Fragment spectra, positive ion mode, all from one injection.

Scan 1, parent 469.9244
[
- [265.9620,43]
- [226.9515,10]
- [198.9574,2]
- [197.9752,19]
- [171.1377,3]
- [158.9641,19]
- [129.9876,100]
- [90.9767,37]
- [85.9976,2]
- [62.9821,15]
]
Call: Reads as inorganic or metal-containing ion. It comes off at 5.0 min.

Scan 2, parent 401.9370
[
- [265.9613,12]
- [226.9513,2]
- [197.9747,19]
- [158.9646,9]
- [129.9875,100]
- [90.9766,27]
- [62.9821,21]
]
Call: Reads as inorganic or metal-containing ion. It comes off at 5.0 min.

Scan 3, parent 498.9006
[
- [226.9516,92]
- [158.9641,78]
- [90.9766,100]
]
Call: Reads as salt cluster ion (C7H3O10F6Na6+). It comes off at 5.0 min.

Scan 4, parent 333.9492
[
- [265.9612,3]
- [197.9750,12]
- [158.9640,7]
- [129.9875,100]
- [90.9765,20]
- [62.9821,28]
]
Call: Reads as inorganic or metal-containing ion. It comes off at 5.1 min.

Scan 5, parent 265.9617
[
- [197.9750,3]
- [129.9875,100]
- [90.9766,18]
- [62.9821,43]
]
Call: Reads as inorganic or metal-containing ion. It comes off at 5.2 min.

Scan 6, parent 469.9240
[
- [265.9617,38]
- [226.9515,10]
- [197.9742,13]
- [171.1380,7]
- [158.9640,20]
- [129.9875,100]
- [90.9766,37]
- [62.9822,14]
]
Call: Reads as inorganic or metal-containing ion. It comes off at 5.2 min.

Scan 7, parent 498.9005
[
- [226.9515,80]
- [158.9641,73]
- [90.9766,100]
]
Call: Reads as salt cluster ion (C7H3O10F6Na6+). It comes off at 5.3 min.

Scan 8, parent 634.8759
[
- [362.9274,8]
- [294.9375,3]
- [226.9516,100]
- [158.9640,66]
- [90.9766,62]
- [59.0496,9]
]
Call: Reads as inorganic or metal-containing ion. It comes off at 5.3 min.

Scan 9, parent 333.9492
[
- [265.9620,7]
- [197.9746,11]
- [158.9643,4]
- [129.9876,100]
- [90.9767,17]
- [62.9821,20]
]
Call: Reads as inorganic or metal-containing ion. It comes off at 5.3 min.

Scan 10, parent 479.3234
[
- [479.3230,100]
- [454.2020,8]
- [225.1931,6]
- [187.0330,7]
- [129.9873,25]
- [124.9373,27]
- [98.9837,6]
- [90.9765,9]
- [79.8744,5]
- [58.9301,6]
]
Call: Composition C28H44N2NaO3+; not identified further. Another ion of the same compound would help confirm this. It comes off at 5.4 min.

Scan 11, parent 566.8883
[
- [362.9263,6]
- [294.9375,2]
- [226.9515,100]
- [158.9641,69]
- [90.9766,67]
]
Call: Reads as inorganic or metal-containing ion. It comes off at 5.4 min.

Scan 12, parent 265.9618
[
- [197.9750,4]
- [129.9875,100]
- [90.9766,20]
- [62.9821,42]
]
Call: Reads as inorganic or metal-containing ion. It comes off at 5.4 min.

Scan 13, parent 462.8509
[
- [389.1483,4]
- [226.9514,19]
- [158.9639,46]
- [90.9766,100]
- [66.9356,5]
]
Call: Reads as salt cluster ion (C4H8O10Cl2Na6K+). It comes off at 5.4 min.

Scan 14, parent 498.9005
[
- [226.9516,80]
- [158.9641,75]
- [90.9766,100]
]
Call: Reads as salt cluster ion (C7H3O10F6Na6+). It comes off at 5.5 min.

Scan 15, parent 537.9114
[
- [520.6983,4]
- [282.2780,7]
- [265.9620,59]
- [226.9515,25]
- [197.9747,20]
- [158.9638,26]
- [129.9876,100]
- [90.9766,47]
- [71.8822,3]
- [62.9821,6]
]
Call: Reads as inorganic or metal-containing ion. It comes off at 5.5 min.

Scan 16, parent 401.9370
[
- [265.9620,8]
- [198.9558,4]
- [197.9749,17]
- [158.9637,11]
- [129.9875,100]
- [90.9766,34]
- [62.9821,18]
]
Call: Reads as inorganic or metal-containing ion. It comes off at 5.6 min.

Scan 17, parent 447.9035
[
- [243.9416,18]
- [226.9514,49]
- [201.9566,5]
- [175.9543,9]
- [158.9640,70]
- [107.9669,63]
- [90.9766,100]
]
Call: Reads as inorganic or metal-containing ion. It comes off at 5.6 min.

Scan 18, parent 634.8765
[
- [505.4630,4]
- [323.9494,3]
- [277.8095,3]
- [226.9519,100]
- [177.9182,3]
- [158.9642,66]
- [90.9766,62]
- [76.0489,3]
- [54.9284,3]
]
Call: Reads as inorganic or metal-containing ion. It comes off at 5.6 min.

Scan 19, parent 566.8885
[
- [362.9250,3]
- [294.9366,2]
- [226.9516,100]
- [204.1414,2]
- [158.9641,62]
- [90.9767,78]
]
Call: Reads as inorganic or metal-containing ion. It comes off at 5.7 min.

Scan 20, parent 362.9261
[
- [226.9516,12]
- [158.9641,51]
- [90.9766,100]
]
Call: Reads as salt cluster ion (C5H5O10Na6+). It comes off at 5.7 min.

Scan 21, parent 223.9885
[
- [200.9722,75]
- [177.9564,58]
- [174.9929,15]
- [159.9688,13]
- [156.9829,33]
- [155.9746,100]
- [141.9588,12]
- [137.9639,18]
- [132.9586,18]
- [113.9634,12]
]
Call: Reads as inorganic or metal-containing ion. It comes off at 5.8 min.

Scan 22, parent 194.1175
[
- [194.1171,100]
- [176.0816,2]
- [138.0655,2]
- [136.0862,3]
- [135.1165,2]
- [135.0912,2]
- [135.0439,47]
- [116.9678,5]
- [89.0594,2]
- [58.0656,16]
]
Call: Composition C11H16NO2+; not identified further. This scan alone may not settle the call. It comes off at 5.9 min.
Candidates for C11H16NO2 [M]+, with the chance of each: (4-carboxyphenyl)methyl-trimethylazanium, C[N+](C)(C)Cc1ccc(C(=O)O)cc1: 0.37; something else: 0.63
Fragment ions: 58.0656 C3H8N+; 135.0439 C8H7O2+ (loss of C3H9N); 194.1171 precursor

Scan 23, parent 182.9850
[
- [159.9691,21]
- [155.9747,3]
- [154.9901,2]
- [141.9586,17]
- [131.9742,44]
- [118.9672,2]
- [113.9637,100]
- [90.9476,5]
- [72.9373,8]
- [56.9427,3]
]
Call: Reads as inorganic or metal-containing ion. It comes off at 6.0 min.

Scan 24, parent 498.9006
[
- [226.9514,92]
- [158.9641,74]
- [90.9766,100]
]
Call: Reads as salt cluster ion (C7H3O10F6Na6+). It comes off at 6.1 min.

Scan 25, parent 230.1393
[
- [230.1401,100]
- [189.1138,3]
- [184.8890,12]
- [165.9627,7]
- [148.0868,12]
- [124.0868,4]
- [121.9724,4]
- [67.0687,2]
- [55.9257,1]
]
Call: Composition C12H16N5+; not identified further. This scan alone may not settle the call. It comes off at 6.1 min.

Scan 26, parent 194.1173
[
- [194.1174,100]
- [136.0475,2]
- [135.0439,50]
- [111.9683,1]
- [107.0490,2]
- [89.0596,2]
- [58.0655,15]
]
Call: Tentatively (4-carboxyphenyl)methyl-trimethylazanium, C[N+](C)(C)Cc1ccc(C(=O)O)cc1 (C11H16NO2, [M]+). It comes off at 6.1 min.
Candidates for C11H16NO2 [M]+, with the chance of each: (4-carboxyphenyl)methyl-trimethylazanium, C[N+](C)(C)Cc1ccc(C(=O)O)cc1: 0.58; (3-carboxyphenyl)methyl-trimethylazanium, C[N+](C)(C)Cc1cccc(C(=O)O)c1: 0.06; something else: 0.36
Fragment ions: 58.0655 C3H8N+; 135.0439 C8H7O2+ (loss of C3H9N); 194.1174 precursor

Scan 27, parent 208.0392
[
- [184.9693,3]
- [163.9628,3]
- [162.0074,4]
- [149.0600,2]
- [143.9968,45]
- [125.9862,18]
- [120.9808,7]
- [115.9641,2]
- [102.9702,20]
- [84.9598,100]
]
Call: Reads as calcium adduct ion (CaC7H10N3O2+). It comes off at 6.1 min.

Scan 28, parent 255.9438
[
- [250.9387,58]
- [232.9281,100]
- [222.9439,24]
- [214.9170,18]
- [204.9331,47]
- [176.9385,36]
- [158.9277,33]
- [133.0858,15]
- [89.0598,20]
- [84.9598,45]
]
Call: Reads as inorganic or metal-containing ion. It comes off at 6.2 min.

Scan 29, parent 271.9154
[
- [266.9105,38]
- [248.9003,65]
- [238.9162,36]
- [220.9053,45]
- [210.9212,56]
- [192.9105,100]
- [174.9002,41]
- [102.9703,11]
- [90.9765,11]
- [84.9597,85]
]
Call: Reads as inorganic or metal-containing ion. It comes off at 6.2 min.

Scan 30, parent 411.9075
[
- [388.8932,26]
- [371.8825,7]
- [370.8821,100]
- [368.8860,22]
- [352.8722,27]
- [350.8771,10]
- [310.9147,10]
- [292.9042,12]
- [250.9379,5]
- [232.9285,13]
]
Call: Reads as inorganic or metal-containing ion. It comes off at 6.4 min.

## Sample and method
Instrument: Q Exactive
Study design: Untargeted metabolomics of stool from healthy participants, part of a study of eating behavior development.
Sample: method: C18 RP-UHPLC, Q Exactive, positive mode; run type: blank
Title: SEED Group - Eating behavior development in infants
